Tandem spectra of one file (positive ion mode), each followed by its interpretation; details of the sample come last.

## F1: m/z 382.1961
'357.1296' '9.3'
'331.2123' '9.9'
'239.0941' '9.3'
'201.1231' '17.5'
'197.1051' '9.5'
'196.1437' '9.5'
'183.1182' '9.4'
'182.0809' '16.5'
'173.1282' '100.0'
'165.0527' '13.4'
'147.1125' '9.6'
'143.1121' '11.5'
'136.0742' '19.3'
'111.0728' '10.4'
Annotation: Likely formula C18H27N3O6 ([M+H]+, ion C18H28N3O6+). (p = 0.81). Observed at 2.7 min.
Structure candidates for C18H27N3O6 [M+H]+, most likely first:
- Ser-Leu-Tyr, CC(C)CC(NC(=O)C(N)CO)C(=O)NC(Cc1ccc(O)cc1)C(=O)O 0.15
- CC(C)CC(NC(=O)C(O)CN)C(=O)NC(Cc1ccc(O)cc1)C(=O)O 0.08
- Ser-Ile-Tyr, CCC(C)C(NC(=O)C(N)CO)C(=O)NC(Cc1ccc(O)cc1)C(=O)O 0.07
- Leu-Ser-Tyr, CC(C)CC(N)C(=O)NC(CO)C(=O)NC(Cc1ccc(O)cc1)C(=O)O 0.07
- Thr-Val-Tyr, CC(C)C(NC(=O)C(N)C(C)O)C(=O)NC(Cc1ccc(O)cc1)C(=O)O 0.07
- not listed 0.56
Peak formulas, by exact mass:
- 201.1231 = C9H17N2O3+
- 196.1437 = C10H18N3O+
- 182.0809 = C9H12NO3+
- 173.1282 = C8H17N2O2+
- 165.0527 = C7H7N3O2+•
- 147.1125 = C6H15N2O2+

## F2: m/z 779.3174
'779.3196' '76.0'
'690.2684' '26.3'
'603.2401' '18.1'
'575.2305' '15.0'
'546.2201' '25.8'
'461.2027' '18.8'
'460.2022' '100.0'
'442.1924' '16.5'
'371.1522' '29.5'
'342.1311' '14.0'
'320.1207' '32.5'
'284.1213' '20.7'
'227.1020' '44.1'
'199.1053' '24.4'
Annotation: Best ion formula, uncertain: C33H47N8O14+. (p = 0.69). Observed at 2.7 min.
Structure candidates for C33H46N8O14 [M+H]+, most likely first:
- CC(NC(=O)C(CO)NC(=O)CNC(=O)C(CCC(=O)O)NC(=O)C1CCCN1C(=O)C(CC(=O)O)NC(=O)CNC(=O)C(N)Cc1ccccc1)C(=O)O (in silico) 0.15
- not listed 0.85
Peak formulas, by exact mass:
- 779.3196 = C33H47N8O14+ (precursor)
- 690.2684 = C30H40N7O12+

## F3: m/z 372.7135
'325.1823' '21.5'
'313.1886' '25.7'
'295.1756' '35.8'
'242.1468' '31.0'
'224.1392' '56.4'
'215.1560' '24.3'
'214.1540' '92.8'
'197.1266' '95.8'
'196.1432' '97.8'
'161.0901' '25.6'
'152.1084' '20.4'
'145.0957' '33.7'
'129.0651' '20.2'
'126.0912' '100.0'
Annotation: Small ions: 129.0651 C5H9N2O2+, 126.0912 C7H12NO+. Observed at 2.7 min.

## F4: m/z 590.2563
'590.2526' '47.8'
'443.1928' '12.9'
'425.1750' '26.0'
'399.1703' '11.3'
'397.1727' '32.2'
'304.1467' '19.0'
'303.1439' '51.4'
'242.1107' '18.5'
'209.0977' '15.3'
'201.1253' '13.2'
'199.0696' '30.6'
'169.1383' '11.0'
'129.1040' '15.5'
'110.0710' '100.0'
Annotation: Likely formula C26H35N7O9 ([M+H]+, ion C26H36N7O9+). Class: Polypeptides. This scan alone may not settle the call. (p = 0.84). Observed at 2.8 min.
Structure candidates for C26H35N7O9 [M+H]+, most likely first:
- CC(NC(=O)C(CO)NC(=O)C(N)CCC(=O)O)C(=O)NC(Cc1cnc[nH]1)C(=O)NC(Cc1ccccc1)C(=O)O (in silico) 0.17
- not listed 0.83
Peak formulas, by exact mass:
- 590.2526 = C26H36N7O9+ (precursor)
- 425.1750 = C17H25N6O7+
- 201.1253 = C12H15N3+•
- 110.0710 = C5H8N3+

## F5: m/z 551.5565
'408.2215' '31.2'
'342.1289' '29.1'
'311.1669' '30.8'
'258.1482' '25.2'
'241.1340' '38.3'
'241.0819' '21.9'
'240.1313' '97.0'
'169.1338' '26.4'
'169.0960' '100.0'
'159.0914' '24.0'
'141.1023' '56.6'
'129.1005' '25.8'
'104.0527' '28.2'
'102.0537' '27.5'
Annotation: Small ions: 169.1338 C9H17N2O+, 159.0914 C10H11N2+, 141.1023 C7H13N2O+, 102.0537 C4H8NO2+. Observed at 2.9 min.

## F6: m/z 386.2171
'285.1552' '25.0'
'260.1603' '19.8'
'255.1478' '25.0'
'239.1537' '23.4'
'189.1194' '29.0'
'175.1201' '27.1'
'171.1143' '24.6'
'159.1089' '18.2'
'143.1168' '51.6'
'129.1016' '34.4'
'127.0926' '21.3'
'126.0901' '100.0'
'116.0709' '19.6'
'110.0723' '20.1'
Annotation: Small ions: 116.0709 C5H10NO2+. Observed at 2.9 min.

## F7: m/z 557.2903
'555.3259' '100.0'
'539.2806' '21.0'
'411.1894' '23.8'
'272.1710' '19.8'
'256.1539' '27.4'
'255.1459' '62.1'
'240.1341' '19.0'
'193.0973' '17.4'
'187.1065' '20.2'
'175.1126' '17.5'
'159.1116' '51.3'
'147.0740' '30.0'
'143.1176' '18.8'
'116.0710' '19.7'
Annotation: Mass differences fit H2O to 539.2806. Small ions: 143.1176 C7H15N2O+, 116.0710 C5H10NO2+. Observed at 3.0 min.

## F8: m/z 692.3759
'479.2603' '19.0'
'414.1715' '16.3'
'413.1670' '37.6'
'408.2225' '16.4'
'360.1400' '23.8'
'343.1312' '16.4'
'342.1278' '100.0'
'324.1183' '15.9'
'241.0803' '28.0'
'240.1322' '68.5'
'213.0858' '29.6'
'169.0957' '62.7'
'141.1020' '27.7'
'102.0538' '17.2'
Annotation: Small ions: 141.1020 C7H13N2O+, 102.0538 C4H8NO2+. Observed at 3.0 min.

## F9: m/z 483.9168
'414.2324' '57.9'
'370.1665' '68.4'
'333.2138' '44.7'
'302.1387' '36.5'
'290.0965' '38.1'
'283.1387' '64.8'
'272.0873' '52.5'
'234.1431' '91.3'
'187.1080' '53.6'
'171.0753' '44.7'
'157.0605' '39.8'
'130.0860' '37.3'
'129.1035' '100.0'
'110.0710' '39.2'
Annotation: Small ions: 171.0753 C7H11N2O3+, 130.0860 C6H12NO2+. Observed at 3.0 min.

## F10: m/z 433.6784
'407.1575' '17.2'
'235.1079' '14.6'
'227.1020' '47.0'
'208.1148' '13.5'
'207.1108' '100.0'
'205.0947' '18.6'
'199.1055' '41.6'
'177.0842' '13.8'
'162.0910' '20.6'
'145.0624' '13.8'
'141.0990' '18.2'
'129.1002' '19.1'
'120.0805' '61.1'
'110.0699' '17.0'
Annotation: Small ions: 120.0805 C8H10N+. Observed at 3.0 min.

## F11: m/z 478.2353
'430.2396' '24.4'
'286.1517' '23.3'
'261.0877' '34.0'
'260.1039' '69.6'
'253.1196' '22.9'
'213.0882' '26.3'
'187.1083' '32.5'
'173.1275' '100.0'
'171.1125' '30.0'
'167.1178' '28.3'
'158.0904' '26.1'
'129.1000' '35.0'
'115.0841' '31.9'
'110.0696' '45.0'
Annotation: Small ions: 167.1178 C9H15N2O+. Observed at 3.0 min.

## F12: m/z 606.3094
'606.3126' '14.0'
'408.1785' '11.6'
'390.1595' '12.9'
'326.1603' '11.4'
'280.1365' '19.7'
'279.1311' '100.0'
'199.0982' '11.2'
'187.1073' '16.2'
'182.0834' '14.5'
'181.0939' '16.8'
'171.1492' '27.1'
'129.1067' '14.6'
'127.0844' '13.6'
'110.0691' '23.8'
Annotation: Likely formula C29H43N5O9 ([M+H]+, ion C29H44N5O9+). This scan alone may not settle the call. (p = 0.75). Observed at 3.1 min.
Structure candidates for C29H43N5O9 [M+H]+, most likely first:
- CC(C)C(N)C(=O)NC(C(=O)NC(CCC(=O)O)C(=O)N1CCCC1C(=O)NC(Cc1ccc(O)cc1)C(=O)O)C(C)C (in silico) 0.12
- CC(C)CC(NC(=O)C(C)(C)N)C(=O)NC(CCC(=O)O)C(=O)N1CCCC1C(=O)NC(Cc1ccc(O)cc1)C(=O)O (in silico) 0.03
- not listed 0.85
Peak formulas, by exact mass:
- 606.3126 = C29H44N5O9+ (precursor)
- 408.1785 = C21H28O8+•
- 390.1595 = C14H24N5O8+
- 187.1073 = C8H15N2O3+
- 182.0834 = C12H10N2+•
- 171.1492 = C9H19N2O+

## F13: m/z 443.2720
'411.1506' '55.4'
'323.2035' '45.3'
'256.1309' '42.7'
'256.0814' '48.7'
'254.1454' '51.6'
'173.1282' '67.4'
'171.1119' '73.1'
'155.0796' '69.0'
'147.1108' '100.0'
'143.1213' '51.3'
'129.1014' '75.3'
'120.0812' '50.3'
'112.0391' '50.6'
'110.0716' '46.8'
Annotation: Small ions: 120.0812 C8H10N+, 112.0391 C5H6NO2+. Observed at 3.1 min.

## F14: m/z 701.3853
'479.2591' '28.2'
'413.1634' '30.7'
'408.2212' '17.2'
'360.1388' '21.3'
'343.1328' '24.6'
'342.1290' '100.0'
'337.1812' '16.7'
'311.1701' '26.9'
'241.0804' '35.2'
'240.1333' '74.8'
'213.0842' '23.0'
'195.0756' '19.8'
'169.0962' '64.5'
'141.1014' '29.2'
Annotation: Ranked ion formulas (unconfirmed): C38H52F3N4O5+ (100% of fragment height). Observed at 3.2 min.

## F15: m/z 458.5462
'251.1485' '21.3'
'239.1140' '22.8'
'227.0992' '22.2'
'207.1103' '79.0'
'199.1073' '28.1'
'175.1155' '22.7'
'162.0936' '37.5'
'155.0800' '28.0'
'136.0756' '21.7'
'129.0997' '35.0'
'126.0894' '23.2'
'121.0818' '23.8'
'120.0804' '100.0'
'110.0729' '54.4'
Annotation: Small ions: 136.0756 C8H10NO+, 120.0804 C8H10N+. Observed at 3.2 min.

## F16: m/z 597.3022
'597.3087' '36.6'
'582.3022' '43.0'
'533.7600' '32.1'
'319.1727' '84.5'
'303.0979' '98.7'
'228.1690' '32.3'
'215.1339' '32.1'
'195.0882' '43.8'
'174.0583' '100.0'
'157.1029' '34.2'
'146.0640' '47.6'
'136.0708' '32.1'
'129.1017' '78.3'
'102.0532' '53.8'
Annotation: No annotation. Observed at 3.2 min.

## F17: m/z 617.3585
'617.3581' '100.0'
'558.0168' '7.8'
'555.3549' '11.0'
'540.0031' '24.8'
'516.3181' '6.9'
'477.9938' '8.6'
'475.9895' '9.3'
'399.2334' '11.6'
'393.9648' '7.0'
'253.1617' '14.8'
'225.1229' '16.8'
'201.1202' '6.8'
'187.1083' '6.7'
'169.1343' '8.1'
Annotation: Unassigned. Observed at 3.2 min.

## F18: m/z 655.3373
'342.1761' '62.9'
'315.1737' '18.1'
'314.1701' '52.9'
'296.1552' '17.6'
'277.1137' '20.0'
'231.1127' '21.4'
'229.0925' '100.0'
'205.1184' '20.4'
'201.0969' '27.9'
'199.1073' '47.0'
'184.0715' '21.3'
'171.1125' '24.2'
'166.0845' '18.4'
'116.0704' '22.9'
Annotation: Small ions: 116.0704 C5H10NO2+. Observed at 3.3 min.

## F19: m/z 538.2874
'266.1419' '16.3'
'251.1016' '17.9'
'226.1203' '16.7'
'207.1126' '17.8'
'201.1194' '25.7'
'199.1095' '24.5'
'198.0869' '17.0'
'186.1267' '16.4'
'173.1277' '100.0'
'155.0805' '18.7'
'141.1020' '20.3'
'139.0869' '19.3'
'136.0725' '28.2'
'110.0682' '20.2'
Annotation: Small ions: 141.1020 C7H13N2O+, 139.0869 C7H11N2O+. Observed at 3.3 min.

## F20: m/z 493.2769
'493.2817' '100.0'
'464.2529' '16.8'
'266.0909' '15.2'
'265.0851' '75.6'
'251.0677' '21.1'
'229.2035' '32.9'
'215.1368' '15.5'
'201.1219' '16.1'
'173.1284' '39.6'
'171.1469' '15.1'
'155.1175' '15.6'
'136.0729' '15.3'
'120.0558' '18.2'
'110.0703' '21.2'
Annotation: Best ion formula, uncertain: C28H37N4O4+. This scan alone may not settle the call. (p = 0.73). Observed at 3.3 min.
Structure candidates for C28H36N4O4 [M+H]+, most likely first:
- O=C1C2c3cc(ccc3OC2c2ccc(O)cc2)C2CC(O)=NCCCN1CCCCNCCCN2 0.22
- O=C1CC2NCCCNCCCCN(CCCN1)C(=O)C=Cc1ccc(O)c(c1)Oc1ccc2cc1 0.07
- O=C1CC2NCCCNCCCCN(CCCN1)C(=O)C1c3c(cccc32)OC1c1ccc(O)cc1 0.07
- O=C1CC2NCCCCNCCCN(CCCN1)C(=O)C1c3cc2ccc3OC1c1ccc(O)cc1 0.04
- not listed 0.60
Peak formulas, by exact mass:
- 493.2817 = C28H37N4O4+ (precursor)
- 464.2529 = C27H34N3O4+
- 265.0851 = C17H13O3+
- 251.0677 = C14H9N3O2+•
- 201.1219 = C9H17N2O3+
- 173.1284 = C8H17N2O2+
- 155.1175 = C8H15N2O+
- 120.0558 = C6H6N3+
- 110.0703 = C5H8N3+

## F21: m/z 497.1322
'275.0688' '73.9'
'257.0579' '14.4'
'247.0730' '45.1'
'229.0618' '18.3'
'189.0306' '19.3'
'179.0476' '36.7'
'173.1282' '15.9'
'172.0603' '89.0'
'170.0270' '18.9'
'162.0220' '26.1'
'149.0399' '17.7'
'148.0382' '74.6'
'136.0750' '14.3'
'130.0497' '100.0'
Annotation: Likely formula C20H24N4O9S ([M+H]+, ion C20H25N4O9S+). Class: Carboxylic acids and derivatives. (p = 0.78). Observed at 3.4 min.
Structure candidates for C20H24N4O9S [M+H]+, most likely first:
- CC(=O)NC(CCC(=O)NC(CSC(=O)c1ccccc1NC=O)C(=O)NCC(=O)O)C(=O)O (in silico) 0.10
- not listed 0.90
Peak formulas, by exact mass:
- 247.0730 = C9H15N2O4S+
- 173.1282 = C8H17N2O2+
- 172.0603 = C7H10NO4+
- 170.0270 = C7H8NO2S+
- 162.0220 = C5H8NO3S+
- 148.0382 = C8H6NO2+
- 136.0750 = C8H10NO+
- 130.0497 = C5H8NO3+

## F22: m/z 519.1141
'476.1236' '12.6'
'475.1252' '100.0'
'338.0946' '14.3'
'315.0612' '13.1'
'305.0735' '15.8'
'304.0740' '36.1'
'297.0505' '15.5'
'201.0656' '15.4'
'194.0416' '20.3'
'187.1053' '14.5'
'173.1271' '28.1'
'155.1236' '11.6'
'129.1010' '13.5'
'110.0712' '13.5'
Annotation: Best ion formula, uncertain: C20H24N4NaO9S+. This ion alone may not settle the call. (p = 0.70). Observed at 3.4 min.
Peak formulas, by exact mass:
- 475.1252 = C19H24N4NaO7S+
- 194.0416 = C7H9NNaO4+
- 187.1053 = C6H16N2NaO3+
- 173.1271 = C8H17N2O2+
- 129.1010 = C6H13N2O+
- 110.0712 = C5H8N3+

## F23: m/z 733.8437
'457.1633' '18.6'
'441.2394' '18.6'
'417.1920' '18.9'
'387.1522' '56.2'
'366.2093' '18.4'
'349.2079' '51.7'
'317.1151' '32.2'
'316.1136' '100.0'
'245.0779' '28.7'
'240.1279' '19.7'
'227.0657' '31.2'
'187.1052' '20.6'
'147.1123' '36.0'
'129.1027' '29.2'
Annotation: Small ions: 147.1123 C6H15N2O2+, 129.1027 C6H13N2O+. Observed at 3.4 min.

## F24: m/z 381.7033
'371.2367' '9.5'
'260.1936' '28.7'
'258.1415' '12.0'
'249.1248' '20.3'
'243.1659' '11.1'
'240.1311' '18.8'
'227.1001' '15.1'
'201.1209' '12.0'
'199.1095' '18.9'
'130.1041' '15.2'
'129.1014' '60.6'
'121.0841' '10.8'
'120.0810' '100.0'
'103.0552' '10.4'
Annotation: Small ions: 120.0810 C8H10N+. Observed at 3.4 min.

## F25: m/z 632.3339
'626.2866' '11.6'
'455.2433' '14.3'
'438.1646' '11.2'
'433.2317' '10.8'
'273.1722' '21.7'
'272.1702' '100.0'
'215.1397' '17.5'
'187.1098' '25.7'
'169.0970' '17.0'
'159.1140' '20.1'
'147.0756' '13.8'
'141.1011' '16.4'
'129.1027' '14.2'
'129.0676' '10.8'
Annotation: Small ions: 147.0756 C5H11N2O3+, 129.1027 C6H13N2O+. Observed at 3.5 min.

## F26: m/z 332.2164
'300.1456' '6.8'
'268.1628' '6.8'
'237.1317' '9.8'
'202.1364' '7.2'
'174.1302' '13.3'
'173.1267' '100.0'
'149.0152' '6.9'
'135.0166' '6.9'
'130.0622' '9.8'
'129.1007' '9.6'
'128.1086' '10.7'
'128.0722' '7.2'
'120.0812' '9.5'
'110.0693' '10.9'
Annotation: The ion is C15H30N3O5+. This scan alone may not settle the call. Some main peaks are unassigned, so the spectrum may be mixed. Observed at 3.6 min.

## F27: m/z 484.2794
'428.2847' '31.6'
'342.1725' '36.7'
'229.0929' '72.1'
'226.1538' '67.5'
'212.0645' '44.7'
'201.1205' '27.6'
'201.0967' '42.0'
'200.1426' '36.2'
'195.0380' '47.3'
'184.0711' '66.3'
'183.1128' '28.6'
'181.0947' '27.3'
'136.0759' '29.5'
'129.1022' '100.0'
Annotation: Small ions: 136.0759 C8H10NO+, 129.1022 C6H13N2O+. Observed at 3.6 min.

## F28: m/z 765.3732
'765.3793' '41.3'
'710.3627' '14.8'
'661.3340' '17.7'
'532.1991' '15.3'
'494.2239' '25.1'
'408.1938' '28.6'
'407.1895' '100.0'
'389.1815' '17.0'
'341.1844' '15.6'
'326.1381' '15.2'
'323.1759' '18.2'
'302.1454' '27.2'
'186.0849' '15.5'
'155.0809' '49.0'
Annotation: Unknown. Observed at 3.7 min.

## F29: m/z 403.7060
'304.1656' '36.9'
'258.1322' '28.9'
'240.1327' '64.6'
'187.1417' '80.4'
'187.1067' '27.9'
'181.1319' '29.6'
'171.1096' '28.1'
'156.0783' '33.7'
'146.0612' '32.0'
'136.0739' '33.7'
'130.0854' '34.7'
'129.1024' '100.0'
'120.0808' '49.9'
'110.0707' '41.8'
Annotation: Small ions: 129.1024 C6H13N2O+, 120.0808 C8H10N+, 110.0707 C5H8N3+. Observed at 3.7 min.

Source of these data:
Organism: Mus musculus
MS platform: maXis
Study design: Control mouse dataset with aqueous (A) and organic (B) extraction fractions of numbered samples, plus chow, stool, control and QC samples. Runs are triplicate injections of each sample.
Preparation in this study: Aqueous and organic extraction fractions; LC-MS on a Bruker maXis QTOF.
Extract: aqueous
Dataset: Mouse dataset
MassIVE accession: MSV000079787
